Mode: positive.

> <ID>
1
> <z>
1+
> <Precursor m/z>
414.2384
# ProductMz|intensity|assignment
414.2370|1000|precursor
117.0699|210|C9H9+
396.2260|191|C21H31N3NaO3+ loss of H2O
379.1706|46|
245.0960|44|
217.1015|37|C17H13+
133.0285|35|C8H5O2+
171.1018|33|C9H15O3+
153.0910|29|C9H13O2+
147.0439|28|C9H7O2+
247.1120|27|C18H15O+
133.0646|27|C9H9O+
231.1165|27|C18H15+
343.1483|26|
91.0542|25|C7H7+
329.1713|24|
100.1122|23|C6H14N+
127.0755|22|C7H11O2+
229.1015|22|C18H13+
111.0805|21|C7H11O+
361.1595|20|
263.1074|20|
END
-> Best ion formula, uncertain: C21H33N3NaO4+. This ion alone may not settle the call. Estimated probability 0.75. RT = 304 s

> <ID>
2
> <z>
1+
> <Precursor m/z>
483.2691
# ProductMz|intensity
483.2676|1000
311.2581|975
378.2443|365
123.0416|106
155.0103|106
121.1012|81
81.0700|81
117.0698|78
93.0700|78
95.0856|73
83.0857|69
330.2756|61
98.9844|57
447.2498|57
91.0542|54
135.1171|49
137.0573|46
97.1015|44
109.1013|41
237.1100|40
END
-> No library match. No confident formula. Small ions: 135.1171 C10H15+, 121.1012 C9H13+, 117.0698 C9H9+, 95.0856 C7H11+, 93.0700 C7H9+, 91.0542 C7H7+, 83.0857 C6H11+, 81.0700 C6H9+. RT = 300 s

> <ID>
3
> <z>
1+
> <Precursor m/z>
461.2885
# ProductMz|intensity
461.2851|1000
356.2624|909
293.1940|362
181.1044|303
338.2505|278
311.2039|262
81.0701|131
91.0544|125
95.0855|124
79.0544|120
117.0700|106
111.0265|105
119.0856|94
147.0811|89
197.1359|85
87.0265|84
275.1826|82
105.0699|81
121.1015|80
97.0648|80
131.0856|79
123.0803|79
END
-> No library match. No confident formula. Small ions: 131.0856 C10H11+, 121.1015 C9H13+, 119.0856 C9H11+, 117.0700 C9H9+, 105.0699 C8H9+, 95.0855 C7H11+, 91.0544 C7H7+, 81.0701 C6H9+, 79.0544 C6H7+. RT = 302 s

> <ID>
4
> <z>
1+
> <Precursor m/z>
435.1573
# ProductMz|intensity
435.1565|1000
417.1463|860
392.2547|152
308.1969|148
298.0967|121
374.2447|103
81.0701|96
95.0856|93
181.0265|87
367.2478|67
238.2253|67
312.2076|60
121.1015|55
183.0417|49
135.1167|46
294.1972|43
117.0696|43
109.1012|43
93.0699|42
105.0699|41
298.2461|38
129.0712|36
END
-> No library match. Candidate ion formulas, none certain: C22H28O7P+ (76% of fragment height). The first would be C22H27O7P as [M+H]+. If C22H28O7P+: fragment formulas: 417.1463 C22H26O6P+, 183.0417 C5H12O5P+, 181.0265 C5H10O5P+, 135.1167 C10H15+, 121.1015 C9H13+, 117.0696 C9H9+, 109.1012 C8H13+, 105.0699 C8H9+, 95.0856 C7H11+, 93.0699 C7H9+, 81.0701 C6H9+. Losses from the precursor: H2O to 417.1463. RT = 304 s

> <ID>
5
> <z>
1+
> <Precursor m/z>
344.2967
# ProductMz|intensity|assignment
344.2946|1000|precursor
105.0700|668|C8H9+
91.0543|524|C7H7+
97.1013|437|C7H13+
326.3055|367|
308.2949|345|
119.0856|340|C9H11+
90.0914|293|C4H12NO+
201.1638|213|C15H21+
145.1012|211|C11H13+
95.0856|141|C7H11+
117.0699|134|C9H9+
109.1013|105|C8H13+
81.0701|96|C6H9+
262.0183|85|
131.0856|82|C10H11+
83.0857|68|C6H11+
123.1168|54|C9H15+
143.0856|50|C11H11+
133.1013|42|C10H13+
261.0153|34|
159.1171|29|C12H15+
END
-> Best ion formula, uncertain: C23H38NO+. Estimated probability 0.72. RT = 304 s

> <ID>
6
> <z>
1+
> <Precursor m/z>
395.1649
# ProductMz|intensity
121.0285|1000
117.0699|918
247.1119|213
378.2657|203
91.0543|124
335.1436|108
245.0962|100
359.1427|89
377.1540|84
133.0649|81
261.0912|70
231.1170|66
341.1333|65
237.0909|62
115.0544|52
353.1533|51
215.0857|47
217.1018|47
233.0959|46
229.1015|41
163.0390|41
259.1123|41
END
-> Probably not a sample metabolite as such: calcium adduct ion, CaC15H33NO6S+. Estimated probability 0.56. RT = 303 s

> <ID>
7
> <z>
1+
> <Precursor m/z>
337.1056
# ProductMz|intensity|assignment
337.1049|1000|precursor
277.1407|113|
195.1381|112|
123.1168|105|
81.0701|89|C6H9+
109.1012|70|C8H13+
95.0856|57|C7H11+
107.0856|53|C8H11+
93.0701|53|C7H9+
133.1012|51|C10H13+
91.0543|46|C7H7+
123.0804|44|C8H11O+
119.0857|44|C9H11+
105.0701|43|C8H9+
117.0703|43|C9H9+
121.1012|42|C9H13+
131.0850|41|C10H11+
316.2726|38|
147.1167|36|C11H15+
79.0544|34|C6H7+
135.1170|34|C10H15+
151.1120|33|C10H15O+
END
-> Best ion formula, uncertain: C18H18NaO5+. The call may need more than this one scan. Estimated probability 0.57. RT = 301 s

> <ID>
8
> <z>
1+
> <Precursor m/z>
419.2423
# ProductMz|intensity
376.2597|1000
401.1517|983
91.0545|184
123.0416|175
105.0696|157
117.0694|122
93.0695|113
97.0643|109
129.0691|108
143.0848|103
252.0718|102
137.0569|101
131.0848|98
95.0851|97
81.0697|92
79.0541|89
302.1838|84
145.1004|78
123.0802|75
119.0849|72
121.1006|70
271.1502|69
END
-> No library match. No confident formula. Small ions: 145.1004 C11H13+, 143.0848 C11H11+, 131.0848 C10H11+, 129.0691 C10H9+, 121.1006 C9H13+, 119.0849 C9H11+, 117.0694 C9H9+, 105.0696 C8H9+, 95.0851 C7H11+, 93.0695 C7H9+, 91.0545 C7H7+, 81.0697 C6H9+, 79.0541 C6H7+. RT = 303 s

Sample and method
Organism: Marinobacter
Instrument: Q Exactive
Preparation in this study: C18 reversed-phase UHPLC on a Thermo Q Exactive, positive polarity data-dependent MS/MS.
Dataset: Bacterial inhibitory zone exp 20190118
Tags: bacteria
